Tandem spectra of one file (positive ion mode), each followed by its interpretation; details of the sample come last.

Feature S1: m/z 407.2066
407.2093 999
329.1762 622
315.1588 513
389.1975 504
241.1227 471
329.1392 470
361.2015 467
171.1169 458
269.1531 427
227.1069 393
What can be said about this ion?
Likely formula C22H30O7 ([M+H]+, ion C22H31O7+). Retention time: 499 s.
Peak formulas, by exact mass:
171.1169 C13H15+
227.1069 C15H15O2+
241.1227 C16H17O2+
269.1531 C18H21O2+
315.1588 C19H23O4+
329.1392 C19H21O5+
361.2015 C21H29O5+
407.2093 C22H31O7+ precursor

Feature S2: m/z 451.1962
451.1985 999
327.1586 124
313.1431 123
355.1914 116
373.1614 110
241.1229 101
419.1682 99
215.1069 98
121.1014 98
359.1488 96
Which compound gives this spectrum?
Best ion formula, uncertain: C23H31O9+. Retention time: 499 s.
Peak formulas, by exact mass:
121.1014 C9H13+
215.1069 C14H15O2+
241.1229 C16H17O2+
313.1431 C19H21O4+
327.1586 C20H23O4+
355.1914 C22H27O4+
359.1488 C20H23O6+
451.1985 C23H31O9+ precursor

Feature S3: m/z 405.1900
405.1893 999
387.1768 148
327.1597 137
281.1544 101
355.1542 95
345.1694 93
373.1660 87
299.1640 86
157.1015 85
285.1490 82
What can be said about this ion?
Likely formula C22H28O7 ([M+H]+, ion C22H29O7+). Retention time: 499 s.
Peak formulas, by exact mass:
157.1015 C12H13+
281.1544 C19H21O2+
285.1490 C18H21O3+
299.1640 C19H23O3+
327.1597 C20H23O4+
345.1694 C20H25O5+
355.1542 C21H23O5+
405.1893 C22H29O7+ precursor

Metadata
Source given for the study: environmental samples
Mass spectrometer: Q Exactive
Method: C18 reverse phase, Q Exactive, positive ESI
Extract: solid phase extraction (PPL), methanol
Material: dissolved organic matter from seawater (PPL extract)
Title: Lab ETNP 2017 and 2018
